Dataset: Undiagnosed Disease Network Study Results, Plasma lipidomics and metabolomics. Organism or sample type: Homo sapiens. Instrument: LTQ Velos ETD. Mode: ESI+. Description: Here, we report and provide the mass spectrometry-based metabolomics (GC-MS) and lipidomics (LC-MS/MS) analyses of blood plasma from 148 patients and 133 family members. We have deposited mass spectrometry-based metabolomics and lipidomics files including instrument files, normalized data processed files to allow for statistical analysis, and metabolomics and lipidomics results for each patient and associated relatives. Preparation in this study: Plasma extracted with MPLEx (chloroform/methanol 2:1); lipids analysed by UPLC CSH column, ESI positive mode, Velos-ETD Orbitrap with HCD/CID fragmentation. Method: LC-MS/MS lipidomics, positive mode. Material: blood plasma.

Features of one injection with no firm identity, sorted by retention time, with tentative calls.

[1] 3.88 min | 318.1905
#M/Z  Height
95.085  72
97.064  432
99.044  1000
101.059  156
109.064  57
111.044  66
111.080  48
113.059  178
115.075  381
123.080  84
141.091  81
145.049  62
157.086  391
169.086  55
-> Likely formula C15H24O6 ([M+NH4]+, ion C15H28NO6+).
Peak formulas, by exact mass: m/z 169.086 C9H13O3+; m/z 157.086 C8H13O3+; m/z 145.049 C6H9O4+; m/z 141.091 C8H13O2+; m/z 123.080 C8H11O+; m/z 115.075 C6H11O2+; m/z 113.059 C6H9O2+; m/z 111.080 C7H11O+; m/z 111.044 C6H7O2+; m/z 109.064 C7H9O+; m/z 101.059 C5H9O2+; m/z 99.044 C5H7O2+; m/z 97.064 C6H9O+; m/z 95.085 C7H11+
Candidates for C15H24O6 [M+NH4]+, with the chance of each: CC=COC1C(C2COC(C)(C)O2)OC2OC(C)(C)OC21 (11%); not listed (89%)

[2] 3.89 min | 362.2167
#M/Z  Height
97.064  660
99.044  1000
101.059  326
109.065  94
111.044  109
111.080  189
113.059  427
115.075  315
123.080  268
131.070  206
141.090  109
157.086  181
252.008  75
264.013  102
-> Likely formula C17H28O7 ([M+NH4]+, ion C17H32NO7+).
Peak formulas, by exact mass: m/z 157.086 C8H13O3+; m/z 141.090 C8H13O2+; m/z 131.070 C6H11O3+; m/z 123.080 C8H11O+; m/z 115.075 C6H11O2+; m/z 113.059 C6H9O2+; m/z 111.080 C7H11O+; m/z 111.044 C6H7O2+; m/z 109.065 C7H9O+; m/z 101.059 C5H9O2+; m/z 99.044 C5H7O2+; m/z 97.064 C6H9O+

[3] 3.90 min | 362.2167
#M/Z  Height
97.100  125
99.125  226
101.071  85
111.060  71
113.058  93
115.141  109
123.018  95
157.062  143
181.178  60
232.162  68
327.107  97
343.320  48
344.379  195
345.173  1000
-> Ion formula C17H32NO7+; adduct and structure open. This scan alone may not settle the call. Some main peaks are unassigned, so the spectrum may be mixed.

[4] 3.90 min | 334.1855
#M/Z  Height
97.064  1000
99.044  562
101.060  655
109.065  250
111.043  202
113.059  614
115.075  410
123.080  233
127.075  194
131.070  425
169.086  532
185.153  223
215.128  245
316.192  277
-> Likely formula C15H24O7 ([M+NH4]+, ion C15H28NO7+). This scan alone may not settle the call.
Peak formulas, by exact mass: m/z 215.128 C11H19O4+; m/z 185.153 C11H21O2+; m/z 169.086 C9H13O3+; m/z 131.070 C6H11O3+; m/z 127.075 C7H11O2+; m/z 123.080 C8H11O+; m/z 115.075 C6H11O2+; m/z 113.059 C6H9O2+; m/z 111.043 C6H7O2+; m/z 109.065 C7H9O+; m/z 101.060 C5H9O2+; m/z 99.044 C5H7O2+; m/z 97.064 C6H9O+

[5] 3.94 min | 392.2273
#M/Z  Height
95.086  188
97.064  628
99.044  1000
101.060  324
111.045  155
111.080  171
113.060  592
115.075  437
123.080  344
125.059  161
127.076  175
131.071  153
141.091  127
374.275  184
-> Ion formula probably C18H34NO8+.
Peak formulas, by exact mass: m/z 141.091 C8H13O2+; m/z 131.071 C6H11O3+; m/z 127.076 C7H11O2+; m/z 125.059 C7H9O2+; m/z 123.080 C8H11O+; m/z 115.075 C6H11O2+; m/z 113.060 C6H9O2+; m/z 111.080 C7H11O+; m/z 111.045 C6H7O2+; m/z 101.060 C5H9O2+; m/z 99.044 C5H7O2+; m/z 97.064 C6H9O+; m/z 95.086 C7H11+

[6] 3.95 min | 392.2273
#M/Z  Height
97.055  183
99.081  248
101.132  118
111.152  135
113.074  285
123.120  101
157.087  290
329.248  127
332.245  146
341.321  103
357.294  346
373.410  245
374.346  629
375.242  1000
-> Ion formula probably C18H34NO8+. This scan alone may not settle the call.

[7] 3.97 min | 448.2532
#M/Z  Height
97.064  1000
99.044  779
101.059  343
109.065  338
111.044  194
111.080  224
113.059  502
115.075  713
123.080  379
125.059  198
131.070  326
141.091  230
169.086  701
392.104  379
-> Ion formula probably C21H38NO9+.
Peak formulas, by exact mass: m/z 169.086 C9H13O3+; m/z 141.091 C8H13O2+; m/z 131.070 C6H11O3+; m/z 125.059 C7H9O2+; m/z 123.080 C8H11O+; m/z 115.075 C6H11O2+; m/z 113.059 C6H9O2+; m/z 111.080 C7H11O+; m/z 111.044 C6H7O2+; m/z 109.065 C7H9O+; m/z 101.059 C5H9O2+; m/z 99.044 C5H7O2+; m/z 97.064 C6H9O+

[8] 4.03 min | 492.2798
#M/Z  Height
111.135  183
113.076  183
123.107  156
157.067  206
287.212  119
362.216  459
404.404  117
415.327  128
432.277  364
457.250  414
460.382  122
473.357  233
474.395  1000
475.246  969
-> Ion formula C23H42NO10+; adduct and structure open. This scan alone may not settle the call.

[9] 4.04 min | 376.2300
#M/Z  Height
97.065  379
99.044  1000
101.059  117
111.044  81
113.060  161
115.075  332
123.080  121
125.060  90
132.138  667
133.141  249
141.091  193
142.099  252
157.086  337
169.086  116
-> Tentative formulas, best first: C16H35NNaO7+ (score 0.80, explains 91%). If right, neutral C16H35NO7, [M+Na]+. If C16H35NNaO7+: fragment formulas: 169.086 C9H13O3+, 157.086 C8H13O3+, 141.091 C8H13O2+, 132.138 C7H18NO+, 125.060 C7H9O2+, 123.080 C8H11O+, 115.075 C6H11O2+, 113.060 C6H9O2+, 111.044 C6H7O2+, 101.059 C5H9O2+, 99.044 C5H7O2+, 97.065 C6H9O+.

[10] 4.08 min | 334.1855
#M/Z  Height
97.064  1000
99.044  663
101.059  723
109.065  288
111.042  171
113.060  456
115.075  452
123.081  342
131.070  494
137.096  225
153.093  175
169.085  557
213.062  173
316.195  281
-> Likely formula C15H24O7 ([M+NH4]+, ion C15H28NO7+). This scan alone may not settle the call.
Peak formulas, by exact mass: m/z 169.085 C9H13O3+; m/z 137.096 C9H13O+; m/z 131.070 C6H11O3+; m/z 123.081 C8H11O+; m/z 115.075 C6H11O2+; m/z 113.060 C6H9O2+; m/z 109.065 C7H9O+; m/z 101.059 C5H9O2+; m/z 99.044 C5H7O2+; m/z 97.064 C6H9O+

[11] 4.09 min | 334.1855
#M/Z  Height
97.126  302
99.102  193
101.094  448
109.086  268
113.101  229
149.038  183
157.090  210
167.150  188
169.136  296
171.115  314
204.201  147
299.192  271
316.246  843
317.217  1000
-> Ion formula C15H28NO7+; adduct and structure open. This scan alone may not settle the call. Some main peaks are unassigned, so the spectrum may be mixed.

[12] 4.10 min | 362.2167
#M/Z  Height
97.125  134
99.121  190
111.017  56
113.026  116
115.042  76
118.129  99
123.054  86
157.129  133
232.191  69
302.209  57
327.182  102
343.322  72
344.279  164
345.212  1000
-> Ion formula C17H32NO7+; adduct and structure open. This scan alone may not settle the call.

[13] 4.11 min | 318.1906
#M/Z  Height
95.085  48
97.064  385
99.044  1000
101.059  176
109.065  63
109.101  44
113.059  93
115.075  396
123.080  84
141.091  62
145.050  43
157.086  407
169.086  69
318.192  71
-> Likely formula C15H24O6 ([M+NH4]+, ion C15H28NO6+).
Peak formulas, by exact mass: m/z 318.192 C15H28NO6+ precursor; m/z 169.086 C9H13O3+; m/z 157.086 C8H13O3+; m/z 145.050 C6H9O4+; m/z 141.091 C8H13O2+; m/z 123.080 C8H11O+; m/z 115.075 C6H11O2+; m/z 113.059 C6H9O2+; m/z 109.101 C8H13+; m/z 109.065 C7H9O+; m/z 101.059 C5H9O2+; m/z 99.044 C5H7O2+; m/z 97.064 C6H9O+; m/z 95.085 C7H11+
Candidates for C15H24O6 [M+NH4]+, with the chance of each: CC=COC1C(C2COC(C)(C)O2)OC2OC(C)(C)OC21 (11%); not listed (89%)

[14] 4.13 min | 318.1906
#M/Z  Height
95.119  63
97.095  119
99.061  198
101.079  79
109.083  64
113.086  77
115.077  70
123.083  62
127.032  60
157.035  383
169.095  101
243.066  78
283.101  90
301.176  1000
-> Ion formula C15H28NO6+; adduct and structure open. This scan alone may not settle the call. Some main peaks are unassigned, so the spectrum may be mixed.

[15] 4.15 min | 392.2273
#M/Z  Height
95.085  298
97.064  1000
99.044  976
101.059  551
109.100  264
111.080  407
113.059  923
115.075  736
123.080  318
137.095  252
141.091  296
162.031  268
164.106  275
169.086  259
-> Ion formula probably C18H34NO8+.
Peak formulas, by exact mass: m/z 169.086 C9H13O3+; m/z 164.106 C10H14NO+; m/z 162.031 C9H6O3+•; m/z 141.091 C8H13O2+; m/z 137.095 C9H13O+; m/z 123.080 C8H11O+; m/z 115.075 C6H11O2+; m/z 113.059 C6H9O2+; m/z 111.080 C7H11O+; m/z 109.100 C8H13+; m/z 101.059 C5H9O2+; m/z 99.044 C5H7O2+; m/z 97.064 C6H9O+; m/z 95.085 C7H11+

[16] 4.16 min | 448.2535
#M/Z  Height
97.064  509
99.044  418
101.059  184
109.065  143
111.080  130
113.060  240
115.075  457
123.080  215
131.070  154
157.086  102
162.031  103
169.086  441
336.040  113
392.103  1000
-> Low-mass fragments fit 157.086 C8H13O3+, 131.070 C6H11O3+, 123.080 C8H11O+, 115.075 C6H11O2+, 113.060 C6H9O2+, 111.080 C7H11O+, 109.065 C7H9O+, 99.044 C5H7O2+.

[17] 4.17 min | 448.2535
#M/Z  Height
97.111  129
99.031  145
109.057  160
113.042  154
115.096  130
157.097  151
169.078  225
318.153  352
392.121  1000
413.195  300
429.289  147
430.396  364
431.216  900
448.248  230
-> Low-mass fragments fit 157.097 C7H13N2O2+.

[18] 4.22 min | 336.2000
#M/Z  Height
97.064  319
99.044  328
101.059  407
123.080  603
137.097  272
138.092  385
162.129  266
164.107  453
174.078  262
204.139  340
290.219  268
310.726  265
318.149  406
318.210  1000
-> Ion formula probably C15H30NO7+. This spectrum alone may not be enough to confirm it.
Peak formulas, by exact mass: m/z 204.139 C13H18NO+; m/z 164.107 C10H14NO+; m/z 137.097 C9H13O+; m/z 123.080 C8H11O+; m/z 101.059 C5H9O2+; m/z 99.044 C5H7O2+; m/z 97.064 C6H9O+

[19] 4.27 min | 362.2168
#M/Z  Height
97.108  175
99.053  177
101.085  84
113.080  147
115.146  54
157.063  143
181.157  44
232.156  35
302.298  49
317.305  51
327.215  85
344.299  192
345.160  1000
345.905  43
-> Ion formula C17H32NO7+; adduct and structure open. This scan alone may not settle the call. Some main peaks are unassigned, so the spectrum may be mixed.

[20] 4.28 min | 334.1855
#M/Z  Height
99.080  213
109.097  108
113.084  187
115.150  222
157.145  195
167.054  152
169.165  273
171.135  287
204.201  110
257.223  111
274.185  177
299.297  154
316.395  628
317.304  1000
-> Ion formula C15H28NO7+; adduct and structure open. This scan alone may not settle the call. Some main peaks are unassigned, so the spectrum may be mixed.

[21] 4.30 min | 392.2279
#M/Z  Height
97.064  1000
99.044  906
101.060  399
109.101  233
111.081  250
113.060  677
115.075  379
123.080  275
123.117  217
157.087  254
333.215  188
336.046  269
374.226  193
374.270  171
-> Ion formula probably C18H34NO8+.
Peak formulas, by exact mass: m/z 123.117 C9H15+; m/z 123.080 C8H11O+; m/z 115.075 C6H11O2+; m/z 113.060 C6H9O2+; m/z 111.081 C7H11O+; m/z 109.101 C8H13+; m/z 101.060 C5H9O2+; m/z 99.044 C5H7O2+; m/z 97.064 C6H9O+

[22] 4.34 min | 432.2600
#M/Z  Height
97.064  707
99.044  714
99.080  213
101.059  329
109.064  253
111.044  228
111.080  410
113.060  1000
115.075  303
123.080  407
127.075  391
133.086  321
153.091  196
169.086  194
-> Ion formula probably C21H38NO8+. This scan alone may not settle the call.
Peak formulas, by exact mass: m/z 169.086 C9H13O3+; m/z 153.091 C9H13O2+; m/z 133.086 C6H13O3+; m/z 127.075 C7H11O2+; m/z 123.080 C8H11O+; m/z 115.075 C6H11O2+; m/z 113.060 C6H9O2+; m/z 111.080 C7H11O+; m/z 111.044 C6H7O2+; m/z 109.064 C7H9O+; m/z 101.059 C5H9O2+; m/z 99.080 C6H11O+; m/z 99.044 C5H7O2+; m/z 97.064 C6H9O+

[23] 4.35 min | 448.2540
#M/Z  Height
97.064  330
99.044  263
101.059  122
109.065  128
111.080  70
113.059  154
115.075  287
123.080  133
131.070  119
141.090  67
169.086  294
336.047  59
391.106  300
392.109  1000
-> Low-mass fragments fit 131.070 C6H11O3+, 123.080 C8H11O+, 115.075 C6H11O2+, 113.059 C6H9O2+, 109.065 C7H9O+, 101.059 C5H9O2+.

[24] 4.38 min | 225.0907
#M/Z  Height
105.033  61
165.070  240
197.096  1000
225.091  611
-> [M+H-H2O]+ of C15H14O3; best candidate, uncertain: methyl 2-hydroxy-2,2-diphenylacetate, COC(=O)C(O)(c1ccccc1)c1ccccc1.
Peak formulas, by exact mass: m/z 225.091 C15H13O2+ precursor; m/z 197.096 C14H13O+ loss of CO; m/z 165.070 C13H9+ loss of C2H4O2; m/z 105.033 C7H5O+
Candidates for C15H14O3 [M+H-H2O]+, with the chance of each: methyl 2-hydroxy-2,2-diphenylacetate, COC(=O)C(O)(c1ccccc1)c1ccccc1 (69%); not listed (31%)

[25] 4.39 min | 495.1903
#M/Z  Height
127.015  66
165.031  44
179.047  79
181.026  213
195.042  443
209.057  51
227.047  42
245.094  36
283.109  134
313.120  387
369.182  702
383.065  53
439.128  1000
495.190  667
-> Precursor loses C4H8 to 439.128. Tentative formulas, best first: C21H37O9P2+ (score 0.74, explains 100%). If right, neutral C21H36O9P2, [M+H]+. If C21H37O9P2+: fragment formulas: 439.128 C17H29O9P2+, 383.065 C13H21O9P2+, 369.182 C19H30O5P+, 313.120 C15H22O5P+, 283.109 C14H20O4P+, 227.047 C10H12O4P+, 209.057 C7H14O5P+, 195.042 C6H12O5P+, 181.026 C5H10O5P+, 179.047 C6H12O4P+, 165.031 C5H10O4P+, 127.015 C2H8O4P+.

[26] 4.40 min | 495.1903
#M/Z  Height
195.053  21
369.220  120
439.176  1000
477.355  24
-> Unknown.

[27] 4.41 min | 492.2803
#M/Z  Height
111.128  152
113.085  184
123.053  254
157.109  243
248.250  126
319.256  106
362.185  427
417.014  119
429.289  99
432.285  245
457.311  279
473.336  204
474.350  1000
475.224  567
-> Ion formula C23H42NO10+; adduct and structure open. This scan alone may not settle the call.

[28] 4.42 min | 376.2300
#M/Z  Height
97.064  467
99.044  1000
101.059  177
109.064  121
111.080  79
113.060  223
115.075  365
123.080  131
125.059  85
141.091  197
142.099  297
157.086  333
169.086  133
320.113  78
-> Low-mass fragments fit 157.086 C8H13O3+, 141.091 C8H13O2+, 115.075 C6H11O2+, 113.060 C6H9O2+, 111.080 C7H11O+, 109.064 C7H9O+.

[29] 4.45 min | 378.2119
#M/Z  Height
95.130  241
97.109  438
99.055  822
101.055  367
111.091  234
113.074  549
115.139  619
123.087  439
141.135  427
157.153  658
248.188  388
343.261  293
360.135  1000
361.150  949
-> Low-mass fragments fit 111.091 C6H11N2+, 99.055 C4H7N2O+.
